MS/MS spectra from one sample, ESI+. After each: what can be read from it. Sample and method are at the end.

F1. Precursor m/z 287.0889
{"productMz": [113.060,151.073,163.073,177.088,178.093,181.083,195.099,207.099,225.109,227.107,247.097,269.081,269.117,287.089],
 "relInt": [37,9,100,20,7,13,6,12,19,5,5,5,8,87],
 "assignment": ["C6H9O2+","C7H12NaO2+","C8H12NaO2+","","","","","","","","C14H15O4+","","","precursor"]}
Annotation?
Tentative composition C14H16NaO5+. Retention 261 s.

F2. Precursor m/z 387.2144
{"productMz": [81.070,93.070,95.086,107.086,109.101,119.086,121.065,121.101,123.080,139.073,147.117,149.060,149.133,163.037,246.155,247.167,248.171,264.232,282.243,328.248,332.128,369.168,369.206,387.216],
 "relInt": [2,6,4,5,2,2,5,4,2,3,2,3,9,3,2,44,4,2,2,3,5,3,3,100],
 "assignment": ["C6H9+","C7H9+","C7H11+","C8H11+","C8H13+","C9H11+","C8H9O+","C9H13+","C8H11O+","C6H12NaO2+","C11H15+","C9H9O2+","C11H17+","C7H8NaO3+","","C14H24NaO2+","","","","","","","","precursor"]}
Best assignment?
Ion C21H32NaO5+, likely [M+Na]+ of C21H32O5; structure open. Retention 267 s.
Candidates for C21H32O5 [M+Na]+, with the chance of each: Talarolutin B, CC1CC(=O)C2=C(O1)OC1(C)CCC3C(C)(C)C(O)CC(O)C3(C)C1C2: 0.18 | Tricycloalternarene E, CC(CO)CCCC(C)C1=CCC2(C)OC3=C(CC12O)C(=O)C(O)CC3: 0.04 | Tricycloalternarene 6b, CC(CCC(O)C(C)(C)O)C1=CCC2(C)OC3=C(CC12)C(=O)C(O)CC3: 0.03 | Tricycloalternarene 6a, CC(CCC(O)C(C)(C)O)C1=CCC2(C)OC3=C(CC12)C(=O)CCC3O: 0.03 | not listed: 0.72

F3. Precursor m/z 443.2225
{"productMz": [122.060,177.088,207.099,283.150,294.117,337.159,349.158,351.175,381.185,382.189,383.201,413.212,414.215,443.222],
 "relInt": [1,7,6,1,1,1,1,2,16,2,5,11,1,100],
 "assignment": ["C7H8NO+","","","","C10H17N5NaO4+","C12H22N6NaO4+","","C13H24N6NaO4+","C14H26N6NaO5+","","C14H28N6NaO5+","C15H30N6NaO6+","","precursor"]}
Annotation?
Tentatively COCOCN(COC)c1nc(N(COC)COC)nc(N(COC)COC)n1 or a related isomer (C16H32N6O7, [M+Na]+). Class: Organonitrogen compounds. Retention 272 s.
Candidates for C16H32N6O7 [M+Na]+, with the chance of each: COCOCN(COC)c1nc(N(COC)COC)nc(N(COC)COC)n1: 0.27 | COCN(COC)c1nc(N(COC)COC)nc(N(COC)COCCO)n1 (in silico): 0.12 | not listed: 0.61

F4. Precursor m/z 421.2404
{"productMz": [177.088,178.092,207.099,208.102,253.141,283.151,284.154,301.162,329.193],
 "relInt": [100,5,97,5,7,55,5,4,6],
 "assignment": ["C7H9N6+","","C8H11N6O+","","","","","C11H21N6O4+","C13H25N6O4+"]}
Which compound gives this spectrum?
[M+H]+ of C16H32N6O7, probably COCOCN(COC)c1nc(N(COC)COC)nc(N(COC)COC)n1. Class: Organonitrogen compounds. Retention 272 s.
Candidates for C16H32N6O7 [M+H]+, with the chance of each: COCOCN(COC)c1nc(N(COC)COC)nc(N(COC)COC)n1: 0.76 | not listed: 0.24

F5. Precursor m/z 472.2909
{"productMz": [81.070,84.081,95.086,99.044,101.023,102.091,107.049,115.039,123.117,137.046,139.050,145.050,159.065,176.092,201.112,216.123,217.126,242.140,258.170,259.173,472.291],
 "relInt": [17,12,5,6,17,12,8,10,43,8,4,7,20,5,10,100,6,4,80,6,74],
 "assignment": ["C6H9+","C5H10N+","C7H11+","C5H7O2+","C4H5O3+","C5H12NO+","C7H7O+","C5H7O3+","C9H15+","","","C6H9O4+","C7H11O4+","C7H14NO4+","C10H17O4+","C10H18NO4+","","C12H20NO4+","C13H24NO4+","","precursor"]}
Identity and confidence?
Tentative composition C24H42NO8+. This scan alone may not settle the call. Retention 271 s.

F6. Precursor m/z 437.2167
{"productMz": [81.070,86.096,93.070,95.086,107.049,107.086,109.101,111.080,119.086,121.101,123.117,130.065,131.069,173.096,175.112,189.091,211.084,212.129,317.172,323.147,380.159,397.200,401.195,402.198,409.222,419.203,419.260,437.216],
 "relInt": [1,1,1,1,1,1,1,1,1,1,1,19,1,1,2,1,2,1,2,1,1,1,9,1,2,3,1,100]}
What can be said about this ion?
Tentative composition C21H34NaO8+. This scan alone may not settle the call. Retention 269 s.

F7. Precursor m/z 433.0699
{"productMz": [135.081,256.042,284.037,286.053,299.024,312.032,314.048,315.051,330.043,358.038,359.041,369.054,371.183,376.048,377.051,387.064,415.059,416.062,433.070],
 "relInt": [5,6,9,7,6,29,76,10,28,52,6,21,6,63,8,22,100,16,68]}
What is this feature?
Probably not a sample metabolite as such: iron adduct ion, FeC18H21N2O7+. Retention 268 s.

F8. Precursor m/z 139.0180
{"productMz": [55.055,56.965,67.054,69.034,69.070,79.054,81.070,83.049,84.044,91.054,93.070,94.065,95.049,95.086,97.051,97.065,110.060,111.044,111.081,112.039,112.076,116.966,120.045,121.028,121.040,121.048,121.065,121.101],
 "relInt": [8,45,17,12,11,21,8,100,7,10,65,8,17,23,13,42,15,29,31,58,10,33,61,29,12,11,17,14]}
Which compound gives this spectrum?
Probably not a sample metabolite as such: calcium adduct ion, CaC4H7N2O+. This scan alone may not settle the call. Retention 265 s.

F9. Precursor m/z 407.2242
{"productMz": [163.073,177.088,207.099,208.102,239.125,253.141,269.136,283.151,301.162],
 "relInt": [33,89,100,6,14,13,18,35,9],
 "assignment": ["C6H7N6+","C7H9N6+","C8H11N6O+","","","","","","C11H21N6O4+"]}
Best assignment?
Ion C15H31N6O7+, likely [M+H]+ of C15H30N6O7; structure open. Retention 270 s.
Candidates for C15H30N6O7 [M+H]+, with the chance of each: COCOCN(COC)c1nc(N(CO)COC)nc(N(COC)COC)n1: 0.49 | not listed: 0.51

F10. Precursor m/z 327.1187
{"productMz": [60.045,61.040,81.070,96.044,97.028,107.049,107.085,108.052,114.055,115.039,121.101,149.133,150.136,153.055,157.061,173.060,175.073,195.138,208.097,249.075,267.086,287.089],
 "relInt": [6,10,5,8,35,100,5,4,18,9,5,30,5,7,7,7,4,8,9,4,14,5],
 "assignment": ["C2H6NO+","","C6H9+","C5H6NO+","C5H5O2+","C7H7O+","C8H11+","","C5H8NO2+","C5H7O3+","C9H13+","C11H17+","","C8H9O3+","C6H9N2O3+","C11H9O2+","","C12H19O2+","C11H14NO3+","C13H13O5+","C13H15O6+",""]}
Annotation?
Ion C14H19N2O7+, likely [M+H]+ of C14H18N2O7; structure open. Retention 265 s.

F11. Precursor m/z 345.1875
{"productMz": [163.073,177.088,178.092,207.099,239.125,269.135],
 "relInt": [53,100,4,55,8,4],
 "assignment": ["C6H7N6+","C7H9N6+","","","C9H15N6O2+","C10H17N6O3+"]}
Annotation?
Tentative composition C13H25N6O5+. This ion alone may not settle the call. Retention 260 s.

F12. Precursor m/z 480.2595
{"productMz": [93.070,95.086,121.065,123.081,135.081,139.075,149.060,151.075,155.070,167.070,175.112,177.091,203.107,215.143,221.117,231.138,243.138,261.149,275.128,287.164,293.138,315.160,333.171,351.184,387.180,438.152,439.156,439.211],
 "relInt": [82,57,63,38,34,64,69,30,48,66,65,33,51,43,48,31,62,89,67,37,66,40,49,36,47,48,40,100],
 "assignment": ["C7H9+","C7H11+","C8H9O+","C8H11O+","C9H11O+","C8H11O2+","C9H9O2+","C9H11O2+","C8H11O3+","C9H11O3+","C12H15O+","C11H13O2+","C13H15O2+","C15H19O+","C13H17O3+","C15H19O2+","C16H19O2+","C16H21O3+","C16H19O4+","C18H23O3+","C16H21O5+","C19H23O4+","C19H25O5+","C22H25NO3+•","C22H27O6+","","",""]}
Identity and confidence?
Tentative composition C25H38NO8+. Retention 268 s.

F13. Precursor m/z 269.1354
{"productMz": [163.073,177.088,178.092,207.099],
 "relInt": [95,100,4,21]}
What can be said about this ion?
Formula: undetermined. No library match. Retention 262 s.

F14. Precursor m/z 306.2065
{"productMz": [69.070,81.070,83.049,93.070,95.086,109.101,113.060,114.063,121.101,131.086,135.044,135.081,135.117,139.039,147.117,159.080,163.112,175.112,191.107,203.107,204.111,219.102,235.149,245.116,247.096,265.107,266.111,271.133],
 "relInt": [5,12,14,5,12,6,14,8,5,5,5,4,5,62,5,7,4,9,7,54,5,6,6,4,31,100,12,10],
 "assignment": ["C5H9+","C6H9+","C5H7O+","C7H9+","C7H11+","C8H13+","C6H9O2+","","C9H13+","C10H11+","C8H7O2+","C9H11O+","C10H15+","C7H7O3+","C11H15+","C11H11O+","C11H15O+","C12H15O+","C12H15O2+","C13H15O2+","","C13H15O3+","C18H19+","","","","",""]}
Identity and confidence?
Tentative composition C18H28NO3+. Retention 267 s.

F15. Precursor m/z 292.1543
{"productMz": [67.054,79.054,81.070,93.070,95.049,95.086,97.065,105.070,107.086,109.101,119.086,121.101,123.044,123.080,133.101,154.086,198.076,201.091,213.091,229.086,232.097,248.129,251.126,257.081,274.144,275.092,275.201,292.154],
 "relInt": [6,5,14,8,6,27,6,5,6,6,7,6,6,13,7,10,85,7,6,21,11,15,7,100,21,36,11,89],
 "assignment": ["C5H7+","C6H7+","C6H9+","C7H9+","C6H7O+","C7H11+","C6H9O+","C8H9+","C8H11+","C8H13+","C9H11+","C9H13+","C7H7O2+","C8H11O+","C10H13+","C8H12NO2+","C9H12NO4+","C13H13O2+","C14H13O2+","C14H13O3+","C13H14NO3+","C14H18NO3+","","","C16H20NO3+","","","precursor"]}
What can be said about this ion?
Ion C16H22NO4+, likely [M+H]+ of C16H21NO4; structure open. Retention 270 s.

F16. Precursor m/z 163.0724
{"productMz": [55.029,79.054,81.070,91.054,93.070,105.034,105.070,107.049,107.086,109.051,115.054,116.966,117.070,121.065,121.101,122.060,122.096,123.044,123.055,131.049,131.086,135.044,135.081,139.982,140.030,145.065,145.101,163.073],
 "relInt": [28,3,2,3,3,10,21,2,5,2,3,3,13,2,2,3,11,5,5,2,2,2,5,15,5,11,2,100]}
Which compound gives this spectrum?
Tentative composition C8H12NaO2+. This ion alone may not settle the call. Retention 263 s.

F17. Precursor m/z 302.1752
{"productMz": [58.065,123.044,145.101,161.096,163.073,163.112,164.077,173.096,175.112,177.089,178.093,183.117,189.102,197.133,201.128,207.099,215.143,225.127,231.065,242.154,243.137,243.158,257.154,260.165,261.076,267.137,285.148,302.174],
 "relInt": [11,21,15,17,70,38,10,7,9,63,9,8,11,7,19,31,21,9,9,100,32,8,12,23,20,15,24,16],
 "assignment": ["C3H8N+","C7H7O2+","C11H13+","C11H13O+","","C11H15O+","","C12H13O+","C12H15O+","","","C14H15+","","C15H17+","C14H17O+","","C15H19O+","C16H17O+","","C16H20NO+","C16H19O2+","","C17H21O2+","C16H22NO2+","","C18H19O2+","C18H21O3+","precursor"]}
Best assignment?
Tentative composition C18H24NO3+. Retention 270 s.

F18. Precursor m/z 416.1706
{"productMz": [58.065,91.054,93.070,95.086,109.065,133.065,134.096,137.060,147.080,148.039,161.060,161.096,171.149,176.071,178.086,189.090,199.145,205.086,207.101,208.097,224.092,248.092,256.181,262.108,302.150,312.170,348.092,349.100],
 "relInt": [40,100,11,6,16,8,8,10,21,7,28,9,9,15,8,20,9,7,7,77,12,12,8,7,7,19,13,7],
 "assignment": ["C3H8N+","C7H7+","C7H9+","C7H11+","C7H9O+","C9H9O+","C9H12N+","C8H9O2+","C10H11O+","C8H6NO2+","C10H9O2+","C11H13O+","","C10H10NO2+","C10H12NO2+","C12H13O2+","","C12H13O3+","C12H15O3+","C11H14NO3+","C11H14NO4+","C13H14NO4+","","C14H16NO4+","","","",""]}
Annotation?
Ion C22H26NO7+, likely [M+H]+ of C22H25NO7; structure open. This scan alone may not settle the call. Retention 266 s.

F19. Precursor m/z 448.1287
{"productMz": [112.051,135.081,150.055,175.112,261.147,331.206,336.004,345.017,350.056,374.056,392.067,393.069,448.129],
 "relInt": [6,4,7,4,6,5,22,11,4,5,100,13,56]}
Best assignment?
Losses from the precursor: C4H8 to 392.067. Low-mass fragments fit 112.051 C4H6N3O+. Ranked ion formulas (unconfirmed): C19H22N5O6S+, score 0.29. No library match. Retention 261 s.

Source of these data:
Species: Alternaria
MS platform: Q Exactive
Study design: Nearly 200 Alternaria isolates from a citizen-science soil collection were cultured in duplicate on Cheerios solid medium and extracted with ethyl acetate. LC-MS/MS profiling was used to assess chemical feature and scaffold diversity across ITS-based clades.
Extract: ethyl acetate
Time: 3 weeks
Method: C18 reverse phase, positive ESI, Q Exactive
Material: fungal culture extract
Data set: Chemical and Genetic Fungal Diversity
